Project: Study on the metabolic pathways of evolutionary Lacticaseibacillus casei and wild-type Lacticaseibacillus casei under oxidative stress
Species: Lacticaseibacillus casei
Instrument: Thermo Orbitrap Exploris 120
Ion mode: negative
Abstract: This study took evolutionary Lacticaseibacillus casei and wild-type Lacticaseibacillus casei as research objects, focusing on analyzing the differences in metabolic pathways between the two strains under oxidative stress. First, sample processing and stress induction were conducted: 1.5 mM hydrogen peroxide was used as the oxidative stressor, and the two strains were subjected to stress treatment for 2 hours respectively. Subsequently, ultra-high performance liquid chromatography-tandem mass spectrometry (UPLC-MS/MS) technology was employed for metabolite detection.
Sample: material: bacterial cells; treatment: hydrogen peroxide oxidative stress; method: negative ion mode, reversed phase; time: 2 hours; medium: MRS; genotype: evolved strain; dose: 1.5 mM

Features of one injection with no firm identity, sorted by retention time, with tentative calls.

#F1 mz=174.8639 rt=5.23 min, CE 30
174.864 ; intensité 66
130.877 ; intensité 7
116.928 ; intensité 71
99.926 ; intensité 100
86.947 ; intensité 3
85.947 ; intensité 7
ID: Likely inorganic or metal-containing ion.

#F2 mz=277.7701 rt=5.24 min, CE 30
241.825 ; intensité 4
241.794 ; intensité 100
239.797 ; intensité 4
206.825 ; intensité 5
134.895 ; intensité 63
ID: Likely inorganic or metal-containing ion.

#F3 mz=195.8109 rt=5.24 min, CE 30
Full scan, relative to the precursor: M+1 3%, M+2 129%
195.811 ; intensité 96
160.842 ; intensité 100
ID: Likely inorganic or metal-containing ion.

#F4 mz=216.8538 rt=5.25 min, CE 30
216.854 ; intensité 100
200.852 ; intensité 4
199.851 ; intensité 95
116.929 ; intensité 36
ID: Likely inorganic or metal-containing ion.

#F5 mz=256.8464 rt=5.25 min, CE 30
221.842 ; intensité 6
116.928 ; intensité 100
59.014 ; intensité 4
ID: Likely inorganic or metal-containing ion.

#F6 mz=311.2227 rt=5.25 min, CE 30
311.223 ; intensité 100 (precursor)
293.212 ; intensité 56 (C18H29O3- (loss of H2O))
293.170 ; intensité 2
249.222 ; intensité 3 (C17H29O- (loss of CH2O3))
199.852 ; intensité 6
195.140 ; intensité 3 (C12H19O2-)
ID: Ion C18H31O4-, likely [M-H]- of C18H32O4; structure open. Class: Fatty Acyls. The spectrum may be mixed.

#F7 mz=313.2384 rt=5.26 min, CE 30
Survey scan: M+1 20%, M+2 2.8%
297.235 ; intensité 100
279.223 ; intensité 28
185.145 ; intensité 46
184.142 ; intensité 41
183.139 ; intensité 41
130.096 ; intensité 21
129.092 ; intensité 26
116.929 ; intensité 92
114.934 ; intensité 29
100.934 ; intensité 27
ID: Ion C18H33O4-, likely [M-H]- of C18H34O4; structure open. Much of the strong signal is not assigned to this ion.

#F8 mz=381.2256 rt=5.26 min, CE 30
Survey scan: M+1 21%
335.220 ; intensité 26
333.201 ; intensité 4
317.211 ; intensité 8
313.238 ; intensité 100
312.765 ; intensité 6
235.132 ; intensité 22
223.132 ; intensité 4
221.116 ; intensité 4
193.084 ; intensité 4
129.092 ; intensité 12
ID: Losses from the precursor: CH2O2 to 335.220. Small ions: 129.092 C7H13O2-.

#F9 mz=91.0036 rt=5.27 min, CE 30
44.998 ; intensité 100 (CHO2- (loss of CH2O2))
ID: The ion is C2H3O4-. A better scan would help confirm this.

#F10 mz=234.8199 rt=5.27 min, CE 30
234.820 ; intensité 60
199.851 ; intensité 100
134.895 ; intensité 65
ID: Likely inorganic or metal-containing ion.

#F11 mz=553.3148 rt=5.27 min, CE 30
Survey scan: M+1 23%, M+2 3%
255.233 ; intensité 100 (C16H31O2-)
152.996 ; intensité 4
87.045 ; intensité 20 (C4H7O2-)
ID: Ion formula probably C26H50O10P-.

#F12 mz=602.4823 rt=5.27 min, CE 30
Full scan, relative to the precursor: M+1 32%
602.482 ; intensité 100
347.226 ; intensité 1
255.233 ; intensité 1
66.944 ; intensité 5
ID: Ion formula probably C34H68NO5S-.

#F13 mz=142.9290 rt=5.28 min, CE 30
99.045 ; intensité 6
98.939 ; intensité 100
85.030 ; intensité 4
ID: Likely inorganic or metal-containing ion.

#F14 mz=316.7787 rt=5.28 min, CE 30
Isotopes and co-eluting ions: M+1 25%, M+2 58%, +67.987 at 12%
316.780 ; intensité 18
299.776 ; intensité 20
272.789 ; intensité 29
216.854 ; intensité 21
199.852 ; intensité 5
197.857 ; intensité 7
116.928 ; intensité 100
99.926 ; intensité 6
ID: Likely inorganic or metal-containing ion.

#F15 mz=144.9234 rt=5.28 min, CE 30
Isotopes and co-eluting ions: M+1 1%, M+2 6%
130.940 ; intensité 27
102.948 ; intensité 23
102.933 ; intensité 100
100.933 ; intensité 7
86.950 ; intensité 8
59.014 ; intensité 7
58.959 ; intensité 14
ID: Likely inorganic or metal-containing ion.

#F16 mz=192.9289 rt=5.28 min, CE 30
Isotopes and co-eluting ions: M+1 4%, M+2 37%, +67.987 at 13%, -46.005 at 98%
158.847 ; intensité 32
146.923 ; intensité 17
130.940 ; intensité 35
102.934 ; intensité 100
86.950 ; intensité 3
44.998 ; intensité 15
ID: Likely inorganic or metal-containing ion.

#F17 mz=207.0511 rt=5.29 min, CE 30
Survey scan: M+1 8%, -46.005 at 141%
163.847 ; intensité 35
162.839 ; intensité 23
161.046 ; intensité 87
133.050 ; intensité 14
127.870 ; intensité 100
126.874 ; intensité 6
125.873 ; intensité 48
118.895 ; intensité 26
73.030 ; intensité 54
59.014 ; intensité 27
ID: The ion is C7H11O7-. Much of the strong signal is not assigned to this ion.

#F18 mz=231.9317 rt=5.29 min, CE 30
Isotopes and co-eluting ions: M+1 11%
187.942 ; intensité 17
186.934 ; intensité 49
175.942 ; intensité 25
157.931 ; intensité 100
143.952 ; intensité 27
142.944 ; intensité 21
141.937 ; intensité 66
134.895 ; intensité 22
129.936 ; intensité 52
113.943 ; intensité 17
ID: Likely inorganic or metal-containing ion.

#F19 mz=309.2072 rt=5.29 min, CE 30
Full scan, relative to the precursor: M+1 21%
309.209 ; intensité 37 (precursor)
292.201 ; intensité 3
291.197 ; intensité 100 (C18H27O3- (loss of H2O))
247.207 ; intensité 8 (C17H27O- (loss of CH2O3))
199.851 ; intensité 11
ID: Tentatively the lipid FA 18:3;O2 (C18H30O4, [M-H]-).

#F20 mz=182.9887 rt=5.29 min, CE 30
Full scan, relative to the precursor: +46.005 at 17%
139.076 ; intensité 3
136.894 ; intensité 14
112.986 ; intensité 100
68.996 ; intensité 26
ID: Likely inorganic or metal-containing ion.

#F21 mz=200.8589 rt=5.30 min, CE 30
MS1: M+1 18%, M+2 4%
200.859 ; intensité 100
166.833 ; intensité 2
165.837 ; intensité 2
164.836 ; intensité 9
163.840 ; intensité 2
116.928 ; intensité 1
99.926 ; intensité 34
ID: Likely inorganic or metal-containing ion.

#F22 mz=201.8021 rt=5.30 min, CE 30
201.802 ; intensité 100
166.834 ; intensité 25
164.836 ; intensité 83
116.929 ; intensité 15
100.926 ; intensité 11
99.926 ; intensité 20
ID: Likely inorganic or metal-containing ion.

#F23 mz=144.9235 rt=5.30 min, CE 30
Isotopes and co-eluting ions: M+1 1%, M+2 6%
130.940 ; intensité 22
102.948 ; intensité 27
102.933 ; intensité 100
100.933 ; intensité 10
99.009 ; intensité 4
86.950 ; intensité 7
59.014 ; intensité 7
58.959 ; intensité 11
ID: Likely inorganic or metal-containing ion.

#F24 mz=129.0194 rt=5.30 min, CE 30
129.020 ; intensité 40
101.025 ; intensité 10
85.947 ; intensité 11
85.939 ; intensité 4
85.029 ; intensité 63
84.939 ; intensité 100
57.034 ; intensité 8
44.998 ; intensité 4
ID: Ion C5H5O4-, likely [M-H]- of C5H6O4; structure open. The spectrum may be mixed.

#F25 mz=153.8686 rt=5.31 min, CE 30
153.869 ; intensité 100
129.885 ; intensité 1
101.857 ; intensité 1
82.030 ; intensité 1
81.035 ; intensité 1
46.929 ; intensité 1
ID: Likely inorganic or metal-containing ion.

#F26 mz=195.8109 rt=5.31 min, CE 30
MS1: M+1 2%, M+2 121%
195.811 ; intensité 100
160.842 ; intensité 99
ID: Likely inorganic or metal-containing ion.

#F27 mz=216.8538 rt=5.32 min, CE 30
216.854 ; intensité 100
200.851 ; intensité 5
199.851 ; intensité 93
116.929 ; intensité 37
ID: Likely inorganic or metal-containing ion.

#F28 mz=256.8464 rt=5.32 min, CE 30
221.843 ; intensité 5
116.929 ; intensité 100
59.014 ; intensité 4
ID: Likely inorganic or metal-containing ion.

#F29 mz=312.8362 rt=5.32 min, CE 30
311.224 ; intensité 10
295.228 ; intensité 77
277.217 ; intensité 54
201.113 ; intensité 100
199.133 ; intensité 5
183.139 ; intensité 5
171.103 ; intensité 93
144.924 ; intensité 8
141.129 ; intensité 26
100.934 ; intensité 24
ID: Likely inorganic or metal-containing ion. A better scan would help confirm this. The spectrum may be mixed.

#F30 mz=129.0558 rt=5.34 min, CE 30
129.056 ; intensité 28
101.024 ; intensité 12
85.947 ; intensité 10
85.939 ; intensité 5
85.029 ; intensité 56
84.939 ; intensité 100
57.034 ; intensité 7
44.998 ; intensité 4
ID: The ion is C6H9O3-. The spectrum may be mixed.
